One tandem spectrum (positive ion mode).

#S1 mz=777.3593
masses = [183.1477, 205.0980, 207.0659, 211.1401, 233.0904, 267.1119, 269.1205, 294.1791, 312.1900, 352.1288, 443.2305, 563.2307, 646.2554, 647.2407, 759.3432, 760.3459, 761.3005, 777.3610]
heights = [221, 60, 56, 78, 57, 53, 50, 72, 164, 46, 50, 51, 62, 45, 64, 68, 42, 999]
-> Neutral losses: H2O to 759.3432. No confident formula. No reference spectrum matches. RT = 3.5 min

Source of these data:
Sample origin: Citrus sinensis
MS platform: maXis 4G
Study design: Citrus trees in groves affected by huanglongbing (HLB, citrus greening) were sampled for leaves, roots and budwood, and extracted with ethanol for untargeted metabolomics. The design compares tissues and disease ratings across rootstocks, scions and groves.
Preparation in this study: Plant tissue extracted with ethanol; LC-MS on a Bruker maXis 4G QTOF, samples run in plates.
Run details: health: Sick; hlb disease rating: 3; strain: Parson Brown; genotype: rootstock: Sour Orange; material: Budwood
Title: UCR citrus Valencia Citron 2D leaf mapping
